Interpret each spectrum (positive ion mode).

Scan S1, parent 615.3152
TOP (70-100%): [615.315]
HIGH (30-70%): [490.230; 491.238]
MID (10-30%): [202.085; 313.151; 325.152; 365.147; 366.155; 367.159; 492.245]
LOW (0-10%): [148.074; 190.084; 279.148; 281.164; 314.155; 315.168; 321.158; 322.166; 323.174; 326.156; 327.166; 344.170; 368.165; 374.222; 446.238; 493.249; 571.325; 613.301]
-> [M+Na]+ of C33H44N4O6; best candidate, uncertain: Urobilinogen, CCC1=C(C)C(Cc2[nH]c(Cc3[nH]c(CC4NC(=O)C(C)=C4CC)c(C)c3CCC(=O)O)c(CCC(=O)O)c2C)NC1=O. Retention time: 4.5 min.
Ranked candidates for C33H44N4O6 [M+Na]+: Urobilinogen, CCC1=C(C)C(Cc2[nH]c(Cc3[nH]c(CC4NC(=O)C(C)=C4CC)c(C)c3CCC(=O)O)c(CCC(=O)O)c2C)NC1=O, p=0.61 | CCC1=C(C)C(Cc2[nH]c(Cc3[nH]c(CC4NC(=O)C(CC)=C4C)c(C)c3CCC(=O)O)c(CCC(=O)O)c2C)NC1=O, p=0.05 | none of these, p=0.34
Annotated peaks: m/z 148.074 C7H11NNaO+ | m/z 190.084 C9H13NNaO2+ | m/z 202.085 C10H13NNaO2+ | m/z 281.164 C16H22N2NaO+ | m/z 313.151 C13H21N4O5+ | m/z 315.168 C16H24N2NaO3+ | m/z 321.158 C18H22N2NaO2+ | m/z 322.166 C17H24NO5+ | m/z 323.174 C18H24N2NaO2+ | m/z 327.166 C14H23N4O5+ | m/z 446.238 C22H35N2NaO6+• | m/z 490.230 C26H33N3NaO5+ (loss of C7H11NO) | m/z 491.238 C26H34N3NaO5+• | m/z 571.325 C32H44N4NaO4+ (loss of CO2) | m/z 615.315 precursor

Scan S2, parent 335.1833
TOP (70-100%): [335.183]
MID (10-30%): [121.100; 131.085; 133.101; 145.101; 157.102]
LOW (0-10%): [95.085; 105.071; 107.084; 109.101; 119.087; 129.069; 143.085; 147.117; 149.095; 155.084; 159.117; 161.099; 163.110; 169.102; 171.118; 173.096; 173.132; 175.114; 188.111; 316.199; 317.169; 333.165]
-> Tentative composition C17H28NaO5+. Retention time: 4.6 min.
Annotated peaks: m/z 95.085 C7H11+ | m/z 109.101 C8H13+ | m/z 119.087 C9H11+ | m/z 121.100 C9H13+ | m/z 129.069 C10H9+ | m/z 131.085 C10H11+ | m/z 133.101 C10H13+ | m/z 143.085 C11H11+ (loss of C6H17NaO5) | m/z 145.101 C11H13+ (loss of C6H15NaO5) | m/z 147.117 C11H15+ (loss of C6H13NaO5) | m/z 157.102 C12H13+ (loss of C5H15NaO5) | m/z 159.117 C12H15+ (loss of C5H13NaO5) | m/z 163.110 C9H16NaO+ (loss of C8H12O4) | m/z 169.102 C13H13+ (loss of C4H15NaO5) | m/z 171.118 C13H15+ (loss of C4H13NaO5) | m/z 173.096 C12H13O+ (loss of C5H15NaO4) | m/z 173.132 C13H17+ (loss of C4H11NaO5) | m/z 335.183 precursor

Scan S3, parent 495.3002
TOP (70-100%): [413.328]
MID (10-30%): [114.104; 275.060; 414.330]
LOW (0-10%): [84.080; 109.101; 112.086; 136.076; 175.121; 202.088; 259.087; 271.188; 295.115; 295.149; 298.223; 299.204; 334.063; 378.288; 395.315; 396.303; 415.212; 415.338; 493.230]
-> Small ions: 109.101 C8H13+, 84.080 C5H10N+. Retention time: 4.6 min.

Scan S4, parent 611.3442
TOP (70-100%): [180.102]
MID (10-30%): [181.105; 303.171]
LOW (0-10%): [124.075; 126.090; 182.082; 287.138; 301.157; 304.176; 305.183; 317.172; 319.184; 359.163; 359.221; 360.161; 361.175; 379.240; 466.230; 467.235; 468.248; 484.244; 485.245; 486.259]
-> Likely formula C33H46N4O7 ([M+H]+, ion C33H47N4O7+). Class: Tetrapyrroles and derivatives. Retention time: 4.9 min.
Annotated peaks: m/z 124.075 C7H10NO+ | m/z 180.102 C10H14NO2+ | m/z 303.171 C17H23N2O3+ | m/z 305.183 C12H25N4O5+ | m/z 317.172 C14H25N2O6+ | m/z 484.244 C26H34N3O6+ (loss of C7H13NO)

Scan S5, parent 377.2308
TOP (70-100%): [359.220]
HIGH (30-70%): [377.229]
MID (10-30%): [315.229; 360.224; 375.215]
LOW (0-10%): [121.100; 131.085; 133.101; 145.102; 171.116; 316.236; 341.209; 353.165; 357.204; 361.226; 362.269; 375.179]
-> [M+Na]+ of C20H34O5; best candidate, uncertain: dinoprost, CCCCCC(O)C=CC1C(O)CC(O)C1CC=CCCCC(=O)O. Class: Fatty Acyls. Retention time: 5.0 min.
Ranked candidates for C20H34O5 [M+Na]+: dinoprost, CCCCCC(O)C=CC1C(O)CC(O)C1CC=CCCCC(=O)O, p=0.64 | 5-F2c-IsoP, CCCCCC=CCC1C(O)CC(O)C1C=CC(O)CCCC(=O)O, p=0.05 | CCCCCC1C(=O)CC(O)C1C=CC(O)CCCCCCC(=O)O, p=0.04 | CCC(O)C=CC1C(O)CC(O)C1CC=CCCCCCCC(=O)O, p=0.04 | none of these, p=0.23
Annotated peaks: m/z 315.229 C19H32NaO2+ (loss of CH2O3) | m/z 359.220 C20H32NaO4+ (loss of H2O) | m/z 377.229 precursor

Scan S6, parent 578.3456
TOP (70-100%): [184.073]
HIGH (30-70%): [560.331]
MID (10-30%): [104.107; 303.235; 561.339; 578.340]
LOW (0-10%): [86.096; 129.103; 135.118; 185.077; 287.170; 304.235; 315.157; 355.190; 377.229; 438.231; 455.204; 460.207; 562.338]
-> A weak lead: LPC 20:3;O2, C28H52NO9P, [M+H]+. This scan alone may not settle the call. Retention time: 5.1 min.
Annotated peaks: m/z 86.096 C5H12N+ | m/z 104.107 C5H14NO+ | m/z 184.073 C5H15NO4P+ | m/z 315.157 C12H28O7P+ | m/z 578.340 precursor

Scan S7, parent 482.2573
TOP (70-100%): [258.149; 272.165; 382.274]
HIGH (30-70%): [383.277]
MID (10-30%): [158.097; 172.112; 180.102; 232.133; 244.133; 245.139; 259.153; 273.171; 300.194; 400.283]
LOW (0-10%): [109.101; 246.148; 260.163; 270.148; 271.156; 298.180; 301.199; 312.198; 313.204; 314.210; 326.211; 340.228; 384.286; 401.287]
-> Small ions: 172.112 C12H14N+, 158.097 C11H12N+, 109.101 C8H13+. Retention time: 5.1 min.

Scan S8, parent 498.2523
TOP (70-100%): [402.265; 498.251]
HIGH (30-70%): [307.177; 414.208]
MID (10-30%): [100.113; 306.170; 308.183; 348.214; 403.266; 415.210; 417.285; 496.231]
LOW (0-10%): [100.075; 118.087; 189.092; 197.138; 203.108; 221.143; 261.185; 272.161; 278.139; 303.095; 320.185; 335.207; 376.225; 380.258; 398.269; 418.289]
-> Small ions: 100.113 C6H14N+. Retention time: 5.1 min.

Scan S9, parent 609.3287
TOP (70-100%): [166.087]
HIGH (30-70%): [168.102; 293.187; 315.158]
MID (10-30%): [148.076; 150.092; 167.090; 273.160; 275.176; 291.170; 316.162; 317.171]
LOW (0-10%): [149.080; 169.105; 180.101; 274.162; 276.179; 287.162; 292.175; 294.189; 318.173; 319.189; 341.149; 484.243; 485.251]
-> Tentative composition C33H45N4O7+. This scan alone may not settle the call. Retention time: 5.1 min.
Annotated peaks: m/z 148.076 C9H10NO+ | m/z 150.092 C9H12NO+ | m/z 166.087 C9H12NO2+ | m/z 168.102 C9H14NO2+ | m/z 273.160 C16H21N2O2+ | m/z 275.176 C16H23N2O2+ | m/z 291.170 C16H23N2O3+ | m/z 293.187 C16H25N2O3+ | m/z 315.158 C17H21N3O3+• | m/z 317.171 C14H25N2O6+

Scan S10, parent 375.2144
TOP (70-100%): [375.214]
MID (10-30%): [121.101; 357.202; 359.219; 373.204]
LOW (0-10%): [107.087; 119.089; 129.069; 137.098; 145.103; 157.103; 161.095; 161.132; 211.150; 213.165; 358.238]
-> Likely formula C20H32O5 ([M+Na]+, ion C20H32NaO5+). Retention time: 5.2 min.

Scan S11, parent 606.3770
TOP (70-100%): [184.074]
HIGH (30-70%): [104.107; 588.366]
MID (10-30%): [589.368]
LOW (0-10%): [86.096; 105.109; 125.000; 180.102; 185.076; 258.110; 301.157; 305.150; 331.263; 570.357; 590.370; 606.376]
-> Mass differences fit H2O to 588.366. Small ions: 104.107 C5H14NO+. Often a marker: 104.107 (choline); isomers are possible. Retention time: 5.3 min.

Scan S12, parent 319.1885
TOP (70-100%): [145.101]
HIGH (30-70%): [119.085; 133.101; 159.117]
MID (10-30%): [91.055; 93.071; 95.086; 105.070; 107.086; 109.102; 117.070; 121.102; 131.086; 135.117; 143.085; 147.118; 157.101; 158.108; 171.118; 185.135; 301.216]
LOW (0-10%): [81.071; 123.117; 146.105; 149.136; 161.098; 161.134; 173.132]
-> Tentative composition C17H28NaO4+. Retention time: 5.3 min.
Annotated peaks: m/z 81.071 C6H9+ | m/z 91.055 C7H7+ | m/z 93.071 C7H9+ | m/z 95.086 C7H11+ | m/z 105.070 C8H9+ | m/z 107.086 C8H11+ | m/z 109.102 C8H13+ | m/z 117.070 C9H9+ | m/z 119.085 C9H11+ | m/z 121.102 C9H13+ (loss of C8H15NaO4) | m/z 123.117 C9H15+ (loss of C8H13NaO4) | m/z 131.086 C10H11+ (loss of C7H17NaO4) | m/z 133.101 C10H13+ (loss of C7H15NaO4) | m/z 135.117 C10H15+ (loss of C7H13NaO4) | m/z 143.085 C11H11+ (loss of C6H17NaO4) | m/z 145.101 C11H13+ (loss of C6H15NaO4) | m/z 147.118 C11H15+ (loss of C6H13NaO4) | m/z 157.101 C12H13+ (loss of C5H15NaO4) | m/z 159.117 C12H15+ (loss of C5H13NaO4) | m/z 161.134 C12H17+ (loss of C5H11NaO4) | m/z 171.118 C13H15+ (loss of C4H13NaO4) | m/z 173.132 C13H17+ (loss of C4H11NaO4)

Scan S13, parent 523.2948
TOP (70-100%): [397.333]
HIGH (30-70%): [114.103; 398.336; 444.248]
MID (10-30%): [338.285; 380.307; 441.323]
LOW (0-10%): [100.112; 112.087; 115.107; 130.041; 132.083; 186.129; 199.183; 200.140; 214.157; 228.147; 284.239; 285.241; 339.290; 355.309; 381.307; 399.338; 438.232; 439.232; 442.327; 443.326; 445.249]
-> Small ions: 114.103 C5H12N3+, 100.112 C6H14N+. Retention time: 5.3 min.

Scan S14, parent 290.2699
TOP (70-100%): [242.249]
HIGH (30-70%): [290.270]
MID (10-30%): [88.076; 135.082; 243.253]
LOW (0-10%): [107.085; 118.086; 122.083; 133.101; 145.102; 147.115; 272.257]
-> Tentative composition C16H36NO3+. Retention time: 5.4 min.
Ranked candidates for C16H36NO3 [M]+: dodecyl-hydroxy-bis(2-hydroxyethyl)azanium, CCCCCCCCCCCC[N+](O)(CCO)CCO, p=0.43 | none of these, p=0.57
Annotated peaks: m/z 88.076 C4H10NO+ | m/z 107.085 C8H11+ (loss of C8H25NO3) | m/z 118.086 C5H12NO2+ (loss of C11H24O) | m/z 133.101 C10H13+ (loss of C6H23NO3) | m/z 242.249 C15H32NO+ (loss of CH4O2) | m/z 290.270 precursor

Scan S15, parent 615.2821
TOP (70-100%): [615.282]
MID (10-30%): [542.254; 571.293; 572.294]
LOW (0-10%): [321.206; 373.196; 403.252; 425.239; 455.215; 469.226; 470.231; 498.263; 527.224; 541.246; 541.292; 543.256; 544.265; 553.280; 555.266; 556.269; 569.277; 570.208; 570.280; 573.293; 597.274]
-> Likely formula C34H38N4O7 ([M+H]+, ion C34H39N4O7+). Class: Tetrapyrroles and derivatives. Retention time: 5.4 min.
Annotated peaks: m/z 321.206 C19H29O4+ | m/z 373.196 C29H25+ | m/z 541.246 C31H33N4O5+ (loss of C3H6O2) | m/z 542.254 C33H36NO6+ (loss of CH3N3O) | m/z 553.280 C33H37N4O4+ (loss of CH2O3) | m/z 569.277 C33H37N4O5+ (loss of CH2O2) | m/z 571.293 C33H39N4O5+ (loss of CO2) | m/z 615.282 precursor

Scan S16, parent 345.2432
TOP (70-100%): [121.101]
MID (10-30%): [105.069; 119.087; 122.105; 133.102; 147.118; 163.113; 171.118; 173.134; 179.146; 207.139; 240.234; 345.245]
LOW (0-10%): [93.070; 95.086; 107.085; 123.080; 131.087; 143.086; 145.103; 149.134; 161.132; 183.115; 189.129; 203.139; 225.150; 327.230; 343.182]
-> Candidate ion formulas, none certain: C22H33O3+ 0.83. Under C22H33O3+: assigned ions: 225.150 C13H21O3+, 207.139 C13H19O2+, 171.118 C13H15+, 163.113 C11H15O+, 161.132 C12H17+, 143.086 C11H11+, 133.102 C10H13+, 123.080 C8H11O+, 121.101 C9H13+, 107.085 C8H11+, 105.069 C8H9+, 95.086 C7H11+, 93.070 C7H9+. Retention time: 5.4 min.

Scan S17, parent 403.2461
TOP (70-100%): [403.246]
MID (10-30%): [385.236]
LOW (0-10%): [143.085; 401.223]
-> Likely formula C22H36O5 ([M+Na]+, ion C22H36NaO5+). Retention time: 5.4 min.
Ranked candidates for C22H36O5 [M+Na]+: Limaprost, CCCCC(C)CC(O)C=CC1C(O)CC(=O)C1CCCCC=CC(=O)O, p=0.30 | 16,16-dimethyl Prostaglandin E2, CCCCC(C)(C)C(O)C=CC1C(O)CC(=O)C1CC=CCCCC(=O)O, p=0.10 | CCCCCC(O)C=CC1C(CC=CCCCC(=O)O)C(=O)C(C)(C)C1O, p=0.05 | none of these, p=0.55
Annotated peaks: m/z 143.085 C11H11+ | m/z 385.236 C22H34NaO4+ (loss of H2O) | m/z 403.246 precursor

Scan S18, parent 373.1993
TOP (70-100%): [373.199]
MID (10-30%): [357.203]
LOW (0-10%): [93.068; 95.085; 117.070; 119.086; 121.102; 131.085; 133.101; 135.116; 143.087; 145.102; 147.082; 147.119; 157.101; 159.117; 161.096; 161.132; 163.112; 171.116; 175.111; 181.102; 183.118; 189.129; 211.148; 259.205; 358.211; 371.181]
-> Likely formula C20H30O5 ([M+Na]+, ion C20H30NaO5+). Retention time: 5.5 min.
Annotated peaks: m/z 95.085 C7H11+ | m/z 117.070 C9H9+ | m/z 119.086 C9H11+ | m/z 121.102 C9H13+ | m/z 131.085 C10H11+ | m/z 133.101 C10H13+ | m/z 143.087 C11H11+ | m/z 145.102 C11H13+ | m/z 157.101 C12H13+ | m/z 159.117 C12H15+ | m/z 161.096 C11H13O+ | m/z 163.112 C11H15O+ | m/z 171.116 C13H15+ | m/z 175.111 C12H15O+ (loss of C8H15NaO4) | m/z 181.102 C14H13+ (loss of C6H17NaO5) | m/z 183.118 C14H15+ (loss of C6H15NaO5) | m/z 211.148 C16H19+ (loss of C4H11NaO5) | m/z 259.205 C18H27O+ (loss of C2H3NaO4) | m/z 373.199 precursor

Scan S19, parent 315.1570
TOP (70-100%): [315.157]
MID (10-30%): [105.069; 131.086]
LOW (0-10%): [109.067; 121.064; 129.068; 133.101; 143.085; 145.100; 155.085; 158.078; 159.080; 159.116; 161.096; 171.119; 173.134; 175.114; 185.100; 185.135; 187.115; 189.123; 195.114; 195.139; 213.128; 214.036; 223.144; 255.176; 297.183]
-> Tentative composition C17H24NaO4+. Retention time: 5.6 min.
Annotated peaks: m/z 105.069 C8H9+ | m/z 131.086 C10H11+ (loss of C7H13NaO4) | m/z 133.101 C10H13+ (loss of C7H11NaO4) | m/z 143.085 C11H11+ (loss of C6H13NaO4) | m/z 155.085 C12H11+ (loss of C5H13NaO4) | m/z 159.080 C11H11O+ (loss of C6H13NaO3) | m/z 161.096 C11H13O+ (loss of C6H11NaO3) | m/z 173.134 C13H17+ (loss of C4H7NaO4) | m/z 195.139 C12H19O2+ (loss of C5H5NaO2) | m/z 213.128 C15H17O+ (loss of C2H7NaO3) | m/z 315.157 precursor

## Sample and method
Organism or sample type: Kyphosus
MS platform: maXis
Sample metadata: gut section: hindgut 3; material: gut digesta; method: polar C18, ESI positive, DDA, maXis HD; extract: 50% MeOH/H2O
Project: Fishgut Samples from Kona June 2019
